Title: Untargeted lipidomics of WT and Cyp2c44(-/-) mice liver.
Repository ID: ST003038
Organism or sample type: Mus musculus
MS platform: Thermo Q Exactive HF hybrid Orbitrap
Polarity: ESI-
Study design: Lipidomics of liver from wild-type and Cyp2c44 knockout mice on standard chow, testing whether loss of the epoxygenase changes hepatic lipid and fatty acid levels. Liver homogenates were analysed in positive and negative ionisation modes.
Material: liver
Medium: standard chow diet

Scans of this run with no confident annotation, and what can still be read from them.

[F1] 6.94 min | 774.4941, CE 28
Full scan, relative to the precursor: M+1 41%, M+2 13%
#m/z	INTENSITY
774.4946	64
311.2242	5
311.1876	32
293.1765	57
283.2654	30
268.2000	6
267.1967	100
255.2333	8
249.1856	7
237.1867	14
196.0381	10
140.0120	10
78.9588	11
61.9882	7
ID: Best ion formula, uncertain: C40H73NO11P-.
Assigned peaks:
78.9588 O3P-
140.0120 C2H7NO4P-
196.0381 C5H11NO5P-
237.1867 C15H25O2-
249.1856 C16H25O2-
255.2333 C16H31O2-
267.1967 C16H27O3-
283.2654 C18H35O2-
293.1765 C17H25O4-
311.1876 C17H27O5-
311.2242 C18H31O4-
774.4946 precursor

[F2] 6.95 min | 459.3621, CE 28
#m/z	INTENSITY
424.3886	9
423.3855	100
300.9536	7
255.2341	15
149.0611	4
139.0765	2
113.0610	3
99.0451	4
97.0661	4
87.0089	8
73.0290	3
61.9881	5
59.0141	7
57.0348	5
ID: Ion C27H52ClO3-, likely [M+Cl]- of C27H52O3; structure open. Estimated probability 0.80. The spectrum may be mixed.
Assigned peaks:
57.0348 C3H5O-
59.0141 C2H3O2-
87.0089 C3H3O3-
255.2341 C16H31O2-
423.3855 C27H51O3-
Ranked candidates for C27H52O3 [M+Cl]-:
CCCCCCCCCCCCCCCCCCCCCCC1C(=O)OC(C)C1O (in silico) 0.09
6-oxoheptacosanoic acid, CCCCCCCCCCCCCCCCCCCCCC(=O)CCCCC(=O)O 0.03
other 0.88

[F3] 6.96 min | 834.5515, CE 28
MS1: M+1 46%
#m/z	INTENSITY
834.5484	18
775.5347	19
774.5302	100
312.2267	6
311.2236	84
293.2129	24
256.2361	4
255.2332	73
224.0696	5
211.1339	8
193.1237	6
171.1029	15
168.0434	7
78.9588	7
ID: Probably PC 34:2;O2, C42H80NO10P, as [M+HCOO]-. Estimated probability 0.90.
Assigned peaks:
78.9588 O3P-
168.0434 C4H11NO4P-
171.1029 C9H15O3-
193.1237 C12H17O2-
211.1339 C12H19O3-
224.0696 C7H15NO5P-
255.2332 C16H31O2-
293.2129 C18H29O3-
311.2236 C18H31O4-
774.5302 C41H77NO10P-
834.5484 precursor

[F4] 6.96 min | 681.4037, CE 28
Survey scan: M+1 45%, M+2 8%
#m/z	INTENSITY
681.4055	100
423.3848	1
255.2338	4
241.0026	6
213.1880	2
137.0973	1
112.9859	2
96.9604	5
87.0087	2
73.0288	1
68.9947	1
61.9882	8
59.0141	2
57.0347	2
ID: Low-mass fragments fit 137.0973 C9H13O-, 87.0087 C3H3O3-, 59.0141 C2H3O2-, 57.0347 C3H5O-.

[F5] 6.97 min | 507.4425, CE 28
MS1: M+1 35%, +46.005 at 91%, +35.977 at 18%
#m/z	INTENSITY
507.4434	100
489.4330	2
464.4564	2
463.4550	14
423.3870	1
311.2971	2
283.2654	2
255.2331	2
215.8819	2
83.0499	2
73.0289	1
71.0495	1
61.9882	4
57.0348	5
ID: Ion formula C32H59O4-; adduct and structure open.

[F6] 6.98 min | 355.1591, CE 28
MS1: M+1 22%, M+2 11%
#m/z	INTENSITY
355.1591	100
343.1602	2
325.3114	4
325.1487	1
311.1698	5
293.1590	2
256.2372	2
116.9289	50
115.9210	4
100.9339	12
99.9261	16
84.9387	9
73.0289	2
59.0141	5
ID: Mass differences fit CO2 to 311.1698. Low-mass fragments fit 59.0141 C2H3O2-.

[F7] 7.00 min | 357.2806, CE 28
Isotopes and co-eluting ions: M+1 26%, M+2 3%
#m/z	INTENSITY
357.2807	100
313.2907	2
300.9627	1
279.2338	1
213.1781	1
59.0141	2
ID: Probably FA 24:5, C24H38O2, as [M-H]-. Estimated probability 0.77.
Assigned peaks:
59.0141 C2H3O2-
279.2338 C18H31O2-
313.2907 C23H37-
357.2807 precursor

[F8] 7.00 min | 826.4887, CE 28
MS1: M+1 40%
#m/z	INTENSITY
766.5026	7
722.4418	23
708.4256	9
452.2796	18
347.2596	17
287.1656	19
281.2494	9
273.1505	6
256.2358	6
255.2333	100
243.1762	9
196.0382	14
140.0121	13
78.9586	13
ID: Tentatively the lipid PE 38:6;O4 (C43H74NO12P, [M-H]-). Estimated probability 0.71.
Assigned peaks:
78.9586 O3P-
140.0121 C2H7NO4P-
196.0382 C5H11NO5P-
243.1762 C17H23O-
255.2333 C16H31O2-
273.1505 C17H21O3-
281.2494 C18H33O2-
287.1656 C18H23O3-
347.2596 C22H35O3-
708.4256 C38H63NO9P-
722.4418 C39H65NO9P-

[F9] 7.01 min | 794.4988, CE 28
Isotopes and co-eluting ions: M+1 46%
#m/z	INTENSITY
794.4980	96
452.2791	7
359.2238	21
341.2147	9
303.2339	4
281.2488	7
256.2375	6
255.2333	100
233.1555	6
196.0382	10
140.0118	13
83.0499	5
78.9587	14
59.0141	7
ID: Ion C43H73NO10P-, likely [M-H]- of C43H74NO10P; structure open. Class: Glycerophospholipids. Estimated probability 0.96.
Assigned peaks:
59.0141 C2H3O2-
78.9587 O3P-
83.0499 C5H7O-
140.0118 C2H7NO4P-
196.0382 C5H11NO5P-
233.1555 C15H21O2-
255.2333 C16H31O2-
281.2488 C18H33O2-
303.2339 C20H31O2-
359.2238 C22H31O4-
452.2791 C21H43NO7P-
794.4980 precursor

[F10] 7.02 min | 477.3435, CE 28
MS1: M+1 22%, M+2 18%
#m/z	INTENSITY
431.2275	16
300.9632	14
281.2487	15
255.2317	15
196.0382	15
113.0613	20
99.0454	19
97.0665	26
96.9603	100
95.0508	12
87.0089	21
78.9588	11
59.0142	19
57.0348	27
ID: Low-mass fragments fit 113.0613 C6H9O2-, 99.0454 C5H7O2-, 97.0665 C6H9O-, 95.0508 C6H7O-, 87.0089 C3H3O3-, 59.0142 C2H3O2-, 57.0348 C3H5O-.

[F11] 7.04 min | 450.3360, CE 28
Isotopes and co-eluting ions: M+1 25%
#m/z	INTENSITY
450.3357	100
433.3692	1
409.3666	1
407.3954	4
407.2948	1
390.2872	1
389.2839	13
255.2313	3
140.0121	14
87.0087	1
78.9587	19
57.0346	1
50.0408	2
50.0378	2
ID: Ion C23H49NO5P-, likely [M-H]- of C23H50NO5P; structure open. Estimated probability 0.80.
Assigned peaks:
57.0346 C3H5O-
78.9587 O3P-
140.0121 C2H7NO4P-
389.2839 C21H42O4P-
407.2948 C21H44O5P-
450.3357 precursor
Ranked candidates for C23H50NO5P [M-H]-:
CCCCCCCCCCCCCCCCCCC(CO)COP(=O)(O)OCCN (in silico) 0.06
2-aminoethyl 3-octadecoxypropyl hydrogen phosphate, CCCCCCCCCCCCCCCCCCOCCCOP(=O)(O)OCCN 0.05
other 0.89

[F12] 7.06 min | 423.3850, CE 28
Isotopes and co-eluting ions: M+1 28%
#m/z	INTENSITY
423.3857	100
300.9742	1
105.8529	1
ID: Ion formula C27H51O3-; adduct and structure open. This scan alone may not settle the call.

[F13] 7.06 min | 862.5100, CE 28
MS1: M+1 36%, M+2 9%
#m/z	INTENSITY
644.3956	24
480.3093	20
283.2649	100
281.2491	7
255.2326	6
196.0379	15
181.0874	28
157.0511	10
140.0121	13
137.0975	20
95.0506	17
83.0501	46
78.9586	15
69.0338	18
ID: Best ion formula, uncertain: C43H77NO14P-. This ion alone may not settle the call. Estimated probability 0.73.
Assigned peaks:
69.0338 C4H5O-
78.9586 O3P-
83.0501 C5H7O-
95.0506 C6H7O-
137.0975 C9H13O-
140.0121 C2H7NO4P-
157.0511 C7H9O4-
181.0874 C10H13O3-
196.0379 C5H11NO5P-
255.2326 C16H31O2-
281.2491 C18H33O2-
283.2649 C18H35O2-
480.3093 C23H47NO7P-
644.3956 C33H59NO9P-

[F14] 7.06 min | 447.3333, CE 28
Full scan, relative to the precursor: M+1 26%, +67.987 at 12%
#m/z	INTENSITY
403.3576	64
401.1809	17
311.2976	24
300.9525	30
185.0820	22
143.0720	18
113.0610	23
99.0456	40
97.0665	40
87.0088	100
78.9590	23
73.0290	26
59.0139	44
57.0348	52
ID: Best ion formula, uncertain: C24H47O7-. Estimated probability 0.51.
Assigned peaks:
57.0348 C3H5O-
59.0139 C2H3O2-
73.0290 C3H5O2-
87.0088 C3H3O3-
97.0665 C6H9O-
99.0456 C5H7O2-
113.0610 C6H9O2-
143.0720 C7H11O3-
185.0820 C9H13O4-

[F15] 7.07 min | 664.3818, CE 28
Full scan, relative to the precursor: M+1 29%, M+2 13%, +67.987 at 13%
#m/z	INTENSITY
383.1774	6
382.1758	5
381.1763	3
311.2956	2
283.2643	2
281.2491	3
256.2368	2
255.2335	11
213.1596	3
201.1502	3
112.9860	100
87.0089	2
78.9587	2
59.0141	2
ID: Best ion formula, uncertain: C30H60NNaO11P-. This ion alone may not settle the call. Estimated probability 0.66.
Assigned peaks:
112.9860 C2H2NaO4-
255.2335 C16H31O2-
